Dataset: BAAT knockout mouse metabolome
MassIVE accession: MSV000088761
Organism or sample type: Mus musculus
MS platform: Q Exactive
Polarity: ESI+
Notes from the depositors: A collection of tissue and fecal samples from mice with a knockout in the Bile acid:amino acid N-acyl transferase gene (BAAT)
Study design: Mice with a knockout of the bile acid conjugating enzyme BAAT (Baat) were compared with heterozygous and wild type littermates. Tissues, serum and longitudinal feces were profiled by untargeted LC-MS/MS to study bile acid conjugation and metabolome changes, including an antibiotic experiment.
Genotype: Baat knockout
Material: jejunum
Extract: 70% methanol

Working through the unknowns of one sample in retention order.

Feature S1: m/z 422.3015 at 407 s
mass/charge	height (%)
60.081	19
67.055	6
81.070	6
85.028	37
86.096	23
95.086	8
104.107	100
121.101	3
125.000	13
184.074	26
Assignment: Best ion formula, uncertain: C21H45NO5P+. Estimated probability 0.81.
Fragment ions: 184.074 C5H15NO4P+; 125.000 C2H6O4P+; 104.107 C5H14NO+; 95.086 C7H11+; 86.096 C5H12N+; 85.028 C4H5O2+; 81.070 C6H9+; 67.055 C5H7+; 60.081 C3H10N+
Candidates for C21H45NO5P [M]+, with the chance of each: CCCCCCCCCCCCCCCC(=O)OP(=O)(O)OCC[N+](C)(C)C (0.10); none of these (0.90)

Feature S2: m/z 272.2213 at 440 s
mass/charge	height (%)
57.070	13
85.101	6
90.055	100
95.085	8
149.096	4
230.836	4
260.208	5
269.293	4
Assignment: Likely 2-(dodecanoylamino)propanoic acid, CCCCCCCCCCCC(=O)NC(C)C(=O)O or a close isomer (C15H29NO3, [M+H]+). Likely class: Carboxylic acids and derivatives. Estimated probability 0.79.
Fragment ions: 149.096 C10H13O+; 95.085 C7H11+; 90.055 C3H8NO2+; 85.101 C6H13+; 57.070 C4H9+
Candidates for C15H29NO3 [M+H]+, with the chance of each: 2-(dodecanoylamino)propanoic acid, CCCCCCCCCCCC(=O)NC(C)C(=O)O (0.39); N-Dodecanoyl-N-methylglycine, CCCCCCCCCCCC(=O)N(C)CC(=O)O (0.17); none of these (0.44)

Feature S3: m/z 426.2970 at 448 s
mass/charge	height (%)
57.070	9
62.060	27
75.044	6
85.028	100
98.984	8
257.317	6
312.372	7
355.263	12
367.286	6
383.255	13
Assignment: Ranked ion formulas (unconfirmed): C20H45NO6P+ (73% of fragment height). The first would be C20H44NO6P as [M+H]+. If C20H45NO6P+: assigned ions: 383.255 C18H40O6P+, 98.984 H4O4P+, 85.028 C4H5O2+, 75.044 C3H7O2+, 62.060 C2H8NO+, 57.070 C4H9+.

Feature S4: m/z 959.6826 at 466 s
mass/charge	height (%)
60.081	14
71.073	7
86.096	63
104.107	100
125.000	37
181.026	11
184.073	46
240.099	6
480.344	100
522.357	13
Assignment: Best ion formula, uncertain: C48H101N2O12P2+. Estimated probability 0.69.
Fragment ions: 480.344 C24H51NO6P+; 240.099 C8H19NO5P+; 184.073 C5H15NO4P+; 181.026 C5H10O5P+; 125.000 C2H6O4P+; 104.107 C5H14NO+; 86.096 C5H12N+; 60.081 C3H10N+

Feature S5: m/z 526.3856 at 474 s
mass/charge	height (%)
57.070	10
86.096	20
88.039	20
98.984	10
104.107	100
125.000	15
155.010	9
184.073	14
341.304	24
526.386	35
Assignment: Likely formula C26H56NO7P ([M+H]+, ion C26H57NO7P+). Likely class: Glycerophospholipids. Estimated probability 0.90.
Fragment ions: 526.386 precursor; 341.304 C21H41O3+; 184.073 C5H15NO4P+; 155.010 C3H8O5P+; 125.000 C2H6O4P+; 104.107 C5H14NO+; 98.984 H4O4P+; 88.039 C3H6NO2+; 86.096 C5H12N+; 57.070 C4H9+
Candidates for C26H56NO7P [M+H]+, with the chance of each: CCCCCCCCCCCCCCCCOCC(COP(=O)([O-])OCC[N+](C)(C)C)OCCO (in silico) (0.14); 1-O-(1-hydroxyoctadecyl)-glycero-3-phosphocholine, CCCCCCCCCCCCCCCCCC(O)OCC(O)COP(=O)([O-])OCC[N+](C)(C)C (0.10); CCCCCCCCCCCCCCC(CCOCC(O)COP(=O)([O-])OCC[N+](C)(C)C)OC (0.09); CCCCCCCCCCCCCCCCOCCOCC(O)COP(=O)([O-])OCC[N+](C)(C)C (in silico) (0.04); none of these (0.63)

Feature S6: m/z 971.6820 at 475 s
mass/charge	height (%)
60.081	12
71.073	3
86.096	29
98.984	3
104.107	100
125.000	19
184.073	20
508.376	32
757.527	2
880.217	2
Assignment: Fragments with one fitting formula: 104.107 C5H14NO+, 86.096 C5H12N+, 60.081 C3H10N+. Commonly read as 104.107 (choline), though other structures fit.

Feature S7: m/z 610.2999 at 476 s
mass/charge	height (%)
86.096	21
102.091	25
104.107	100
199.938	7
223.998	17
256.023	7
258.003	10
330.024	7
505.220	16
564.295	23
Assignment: Mass differences fit CH2O2 to 564.295. Ranked ion formulas (unconfirmed): C34H44NO9+ (85% of fragment height). If C34H44NO9+: peaks explained: 564.295 C33H42NO7+, 505.220 C30H33O7+, 330.024 C15H8NO8+, 104.107 C5H14NO+, 102.091 C5H12NO+, 86.096 C5H12N+.

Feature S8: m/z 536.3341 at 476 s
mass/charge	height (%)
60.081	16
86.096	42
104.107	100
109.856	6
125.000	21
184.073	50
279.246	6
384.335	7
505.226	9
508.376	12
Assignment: A weak lead: LPC 18:2;O, C26H50NO8P, [M+H]+. Estimated probability 0.91.
Fragment ions: 184.073 C5H15NO4P+; 125.000 C2H6O4P+; 104.107 C5H14NO+; 86.096 C5H12N+; 60.081 C3H10N+

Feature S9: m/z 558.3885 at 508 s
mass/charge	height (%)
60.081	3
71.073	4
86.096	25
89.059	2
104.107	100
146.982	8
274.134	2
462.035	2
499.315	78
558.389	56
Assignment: Likely formula C28H58NO6P ([M+Na]+, ion C28H58NNaO6P+). Likely class: Glycerophospholipids. Estimated probability 0.99.
Fragment ions: 558.389 precursor; 499.315 C25H49NaO6P+ loss of C3H9N; 146.982 C2H5NaO4P+; 104.107 C5H14NO+; 86.096 C5H12N+

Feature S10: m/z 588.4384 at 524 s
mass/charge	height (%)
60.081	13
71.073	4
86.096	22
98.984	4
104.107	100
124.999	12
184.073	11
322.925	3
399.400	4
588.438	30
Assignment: A weak lead: LPC O-24:3, C32H63NO6P, [M]+. Estimated probability 0.50.
Fragment ions: 588.438 precursor; 184.073 C5H15NO4P+; 124.999 C2H6O4P+; 104.107 C5H14NO+; 98.984 H4O4P+; 86.096 C5H12N+; 60.081 C3H10N+

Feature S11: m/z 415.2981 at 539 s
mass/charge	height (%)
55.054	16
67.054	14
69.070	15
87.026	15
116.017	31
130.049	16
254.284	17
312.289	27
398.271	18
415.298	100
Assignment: Best ion formula, uncertain: C22H43N2O3S+. Estimated probability 0.63.
Fragment ions: 415.298 precursor; 398.271 C22H40NO3S+ loss of NH3; 312.289 C19H38NO2+; 254.284 C17H36N+; 130.049 C5H8NO3+; 116.017 C4H6NOS+; 87.026 C4H7S+; 69.070 C5H9+; 67.054 C5H7+; 55.054 C4H7+
Candidates for C22H42N2O3S [M+H]+, with the chance of each: CCCCCCCCCCCCCCCCC1NC(C(=O)NCC(=O)O)CS1 (in silico) (0.17); none of these (0.83)

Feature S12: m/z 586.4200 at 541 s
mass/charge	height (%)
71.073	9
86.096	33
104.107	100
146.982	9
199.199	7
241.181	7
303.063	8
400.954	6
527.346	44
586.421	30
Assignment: Probably LPC O-22:1, C30H62NO6P, as [M+Na]+. Estimated probability 0.87.
Fragment ions: 586.421 precursor; 527.346 C27H53NaO6P+ loss of C3H9N; 146.982 C2H5NaO4P+; 104.107 C5H14NO+; 86.096 C5H12N+
